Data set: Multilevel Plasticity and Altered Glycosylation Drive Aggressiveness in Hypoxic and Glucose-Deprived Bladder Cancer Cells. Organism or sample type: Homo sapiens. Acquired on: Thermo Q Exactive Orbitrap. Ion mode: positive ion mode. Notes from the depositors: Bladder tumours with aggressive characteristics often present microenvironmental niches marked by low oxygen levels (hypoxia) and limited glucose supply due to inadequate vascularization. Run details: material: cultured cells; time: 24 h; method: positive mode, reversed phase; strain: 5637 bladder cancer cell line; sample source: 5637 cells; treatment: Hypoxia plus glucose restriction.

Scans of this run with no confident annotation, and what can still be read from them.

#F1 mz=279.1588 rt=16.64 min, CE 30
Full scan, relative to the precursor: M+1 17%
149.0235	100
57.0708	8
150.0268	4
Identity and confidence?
[M+H]+ of C16H22O4; a weak lead is Dibutyl phthalate, CCCCOC(=O)c1ccccc1C(=O)OCCCC or something close to it. Likely class: Benzene and substituted derivatives.
Structure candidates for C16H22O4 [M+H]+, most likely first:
- Dibutyl phthalate, CCCCOC(=O)c1ccccc1C(=O)OCCCC, p=0.68
- Diisobutyl phthalate, CC(C)COC(=O)c1ccccc1C(=O)OCC(C)C, p=0.09
- other, p=0.23
Peak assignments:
- 149.0235 C8H5O3+
- 57.0708 C4H9+

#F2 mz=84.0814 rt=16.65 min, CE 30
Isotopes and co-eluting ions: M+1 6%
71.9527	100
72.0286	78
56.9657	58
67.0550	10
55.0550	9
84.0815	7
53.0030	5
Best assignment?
Fragments with one fitting formula: 67.0550 C5H7+, 55.0550 C4H7+.

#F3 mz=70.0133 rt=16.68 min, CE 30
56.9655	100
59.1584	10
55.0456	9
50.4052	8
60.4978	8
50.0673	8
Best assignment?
Likely inorganic or metal-containing ion. A better scan would help confirm this.

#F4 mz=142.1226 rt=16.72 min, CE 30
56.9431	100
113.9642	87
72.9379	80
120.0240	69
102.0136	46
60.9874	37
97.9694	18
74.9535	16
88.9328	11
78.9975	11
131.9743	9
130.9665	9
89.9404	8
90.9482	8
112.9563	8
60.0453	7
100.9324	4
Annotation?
Best ion formula, uncertain: C8H16NO+. This spectrum alone may not be enough to confirm it. Much of the strong signal is not assigned to this ion. The spectrum may be mixed.

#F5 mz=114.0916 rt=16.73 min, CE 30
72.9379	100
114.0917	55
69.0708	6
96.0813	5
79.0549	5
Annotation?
Best ion formula, uncertain: C6H12NO+. Much of the strong signal is not assigned to this ion. The spectrum may be mixed.

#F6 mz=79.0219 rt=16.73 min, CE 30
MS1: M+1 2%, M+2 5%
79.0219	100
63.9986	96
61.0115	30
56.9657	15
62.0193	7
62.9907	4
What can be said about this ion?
Best ion formula, uncertain: C2H7OS+.
Structure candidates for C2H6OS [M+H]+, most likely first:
- Dimethyl sulfoxide, C[S+](C)[O-], p=0.41
- 2-Mercaptoethanol, OCCS, p=0.04
- other, p=0.55
Peak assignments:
- 79.0219 C2H7OS+ (precursor)
- 61.0115 C2H5S+ (loss of H2O)

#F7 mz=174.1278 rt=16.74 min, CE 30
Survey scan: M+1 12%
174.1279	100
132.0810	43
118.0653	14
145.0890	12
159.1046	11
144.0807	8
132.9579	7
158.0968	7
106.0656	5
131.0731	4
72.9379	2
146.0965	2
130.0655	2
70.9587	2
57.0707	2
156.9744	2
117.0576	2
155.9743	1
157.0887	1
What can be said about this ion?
Likely 2,2,4-Trimethyl-1,2-dihydroquinoline, CC1=CC(C)(C)Nc2ccccc21 (C12H15N, [M+H]+). Likely class: Quinolines and derivatives.
Structure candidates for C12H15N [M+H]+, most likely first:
- 2,2,4-Trimethyl-1,2-dihydroquinoline, CC1=CC(C)(C)Nc2ccccc21, p=0.86
- other, p=0.14
Peak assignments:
- 174.1279 C12H16N+ (precursor)
- 159.1046 C11H13N+•
- 158.0968 C11H12N+ (loss of CH4)
- 146.0965 C10H12N+ (loss of C2H4)
- 145.0890 C10H11N+•
- 144.0807 C10H10N+ (loss of C2H6)
- 132.0810 C9H10N+ (loss of C3H6)
- 130.0655 C9H8N+ (loss of C3H8)
- 118.0653 C8H8N+ (loss of C4H8)
- 106.0656 C7H8N+ (loss of C5H8)
- 57.0707 C4H9+

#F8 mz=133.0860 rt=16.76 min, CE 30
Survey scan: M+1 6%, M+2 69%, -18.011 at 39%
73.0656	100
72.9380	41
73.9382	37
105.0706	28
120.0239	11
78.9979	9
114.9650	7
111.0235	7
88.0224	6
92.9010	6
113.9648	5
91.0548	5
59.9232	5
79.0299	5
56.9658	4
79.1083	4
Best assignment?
Ion C6H13O3+, likely [M+H]+ of C6H12O3; structure open. Much of the strong signal is not assigned to this ion.

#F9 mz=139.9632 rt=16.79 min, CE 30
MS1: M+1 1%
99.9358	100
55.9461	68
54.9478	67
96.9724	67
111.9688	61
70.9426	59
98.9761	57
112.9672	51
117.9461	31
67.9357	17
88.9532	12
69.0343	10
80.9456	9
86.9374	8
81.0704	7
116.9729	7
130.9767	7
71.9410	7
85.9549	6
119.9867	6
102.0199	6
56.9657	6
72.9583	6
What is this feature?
Likely inorganic or metal-containing ion.

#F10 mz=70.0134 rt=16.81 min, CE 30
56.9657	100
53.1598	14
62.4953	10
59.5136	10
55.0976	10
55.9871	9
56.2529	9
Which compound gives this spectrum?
Likely inorganic or metal-containing ion. A better scan would help confirm this.

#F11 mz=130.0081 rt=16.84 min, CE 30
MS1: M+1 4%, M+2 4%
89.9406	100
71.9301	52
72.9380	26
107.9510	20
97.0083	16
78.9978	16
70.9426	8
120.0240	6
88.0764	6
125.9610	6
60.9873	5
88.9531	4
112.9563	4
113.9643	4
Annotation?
Likely inorganic or metal-containing ion.

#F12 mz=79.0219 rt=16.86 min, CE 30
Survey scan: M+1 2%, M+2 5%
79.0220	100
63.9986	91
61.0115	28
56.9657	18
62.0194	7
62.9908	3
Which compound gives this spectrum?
Best ion formula, uncertain: C2H7OS+.
Structure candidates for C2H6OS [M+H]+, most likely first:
- Dimethyl sulfoxide, C[S+](C)[O-], p=0.41
- 2-Mercaptoethanol, OCCS, p=0.04
- other, p=0.55
Peak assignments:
- 79.0220 C2H7OS+ (precursor)
- 61.0115 C2H5S+ (loss of H2O)

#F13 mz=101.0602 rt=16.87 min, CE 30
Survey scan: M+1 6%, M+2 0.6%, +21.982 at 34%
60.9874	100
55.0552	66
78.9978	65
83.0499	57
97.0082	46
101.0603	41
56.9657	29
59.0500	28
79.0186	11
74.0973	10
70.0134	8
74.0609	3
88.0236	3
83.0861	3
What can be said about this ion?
Ion C5H9O2+, likely [M+H]+ of C5H8O2; structure open. Much of the strong signal is not assigned to this ion.

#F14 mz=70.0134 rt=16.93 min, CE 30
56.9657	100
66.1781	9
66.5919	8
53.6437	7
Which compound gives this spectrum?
Likely inorganic or metal-containing ion. A better scan would help confirm this.

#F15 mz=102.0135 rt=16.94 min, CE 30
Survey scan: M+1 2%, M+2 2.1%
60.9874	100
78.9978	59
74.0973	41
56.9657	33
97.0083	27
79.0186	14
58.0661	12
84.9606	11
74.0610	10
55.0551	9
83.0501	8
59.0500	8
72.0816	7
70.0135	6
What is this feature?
No confident match or formula.

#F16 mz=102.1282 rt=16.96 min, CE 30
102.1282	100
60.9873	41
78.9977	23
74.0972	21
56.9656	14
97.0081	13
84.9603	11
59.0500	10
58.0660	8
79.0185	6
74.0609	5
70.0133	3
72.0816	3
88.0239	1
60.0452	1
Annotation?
Precursor loses C2H4 to 74.0972. Fragments with one fitting formula: 74.0972 C4H12N+, 72.0816 C4H10N+, 58.0660 C3H8N+. The spectrum may be mixed.

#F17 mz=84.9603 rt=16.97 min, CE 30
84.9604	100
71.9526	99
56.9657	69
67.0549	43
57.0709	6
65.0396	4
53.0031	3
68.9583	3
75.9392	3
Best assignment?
Likely inorganic or metal-containing ion.

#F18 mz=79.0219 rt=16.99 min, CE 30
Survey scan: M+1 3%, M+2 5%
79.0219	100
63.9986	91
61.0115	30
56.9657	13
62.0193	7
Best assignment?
Best ion formula, uncertain: C2H7OS+.
Structure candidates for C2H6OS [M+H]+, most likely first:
- Dimethyl sulfoxide, C[S+](C)[O-], p=0.41
- 2-Mercaptoethanol, OCCS, p=0.04
- other, p=0.55
Peak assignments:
- 79.0219 C2H7OS+ (precursor)
- 61.0115 C2H5S+ (loss of H2O)

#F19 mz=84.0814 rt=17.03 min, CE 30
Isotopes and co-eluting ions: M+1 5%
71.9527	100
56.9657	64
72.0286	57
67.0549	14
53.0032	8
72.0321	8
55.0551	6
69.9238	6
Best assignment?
Precursor loses NH3 to 67.0549. Fragments with one fitting formula: 67.0549 C5H7+, 55.0551 C4H7+.
